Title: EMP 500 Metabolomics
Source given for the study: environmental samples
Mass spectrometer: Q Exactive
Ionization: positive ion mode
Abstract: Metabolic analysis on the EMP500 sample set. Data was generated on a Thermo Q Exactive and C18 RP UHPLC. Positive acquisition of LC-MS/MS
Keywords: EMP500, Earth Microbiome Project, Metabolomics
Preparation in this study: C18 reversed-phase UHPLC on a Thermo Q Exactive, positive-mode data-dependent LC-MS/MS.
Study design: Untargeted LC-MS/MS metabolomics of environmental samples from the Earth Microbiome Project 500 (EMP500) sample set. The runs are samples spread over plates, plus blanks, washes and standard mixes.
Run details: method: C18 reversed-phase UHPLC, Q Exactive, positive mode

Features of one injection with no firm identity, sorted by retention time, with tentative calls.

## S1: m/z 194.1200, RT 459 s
strong (>30%): 135.044 [C8H7O2+] 194.116 [precursor]
medium (5-30%): 58.066 [C3H8N+] 89.060 135.091 136.086 152.081 152.118 176.082
weak (<5%): 59.061
Assignment: Ion C11H16NO2+, likely [M+H]+ of C11H15NO2; structure open. Estimated probability 0.87.

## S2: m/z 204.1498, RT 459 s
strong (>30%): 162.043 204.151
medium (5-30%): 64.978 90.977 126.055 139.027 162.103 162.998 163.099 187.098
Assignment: Tentative composition C11H23OS+. What was isolated is the M+1 isotope of that ion.

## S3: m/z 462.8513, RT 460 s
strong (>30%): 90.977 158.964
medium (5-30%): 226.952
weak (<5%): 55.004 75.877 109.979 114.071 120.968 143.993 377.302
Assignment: Probably not a sample metabolite as such: salt cluster ion, C4H8O10Cl2Na6K+. Estimated probability 0.87.

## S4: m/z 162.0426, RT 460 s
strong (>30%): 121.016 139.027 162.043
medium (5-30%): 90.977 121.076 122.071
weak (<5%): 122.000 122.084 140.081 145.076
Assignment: No confident formula. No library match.

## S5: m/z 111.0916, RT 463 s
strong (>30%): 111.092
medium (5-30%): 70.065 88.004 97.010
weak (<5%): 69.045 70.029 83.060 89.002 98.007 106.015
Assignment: Ion formula C6H11N2+; adduct and structure open.

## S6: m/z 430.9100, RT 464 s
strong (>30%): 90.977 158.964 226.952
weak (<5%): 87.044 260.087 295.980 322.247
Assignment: Likely inorganic or metal-containing ion. Estimated probability 0.80.

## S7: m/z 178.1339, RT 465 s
strong (>30%): 119.049 178.135 [precursor]
medium (5-30%): 58.066 [C3H8N+] 88.022 91.054 [C7H7+] 136.087 [C7H10N3+] 137.107 [C8H13N2+] 161.107 [C10H13N2+]
weak (<5%): 137.071 161.071
Assignment: Tentative composition C10H16N3+. A better scan would help confirm this. Estimated probability 0.76.

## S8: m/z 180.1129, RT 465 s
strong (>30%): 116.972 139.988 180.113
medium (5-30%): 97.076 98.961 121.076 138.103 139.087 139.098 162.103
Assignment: Ion C9H14N3O+, likely [M+H]+ of C9H13N3O; structure open.
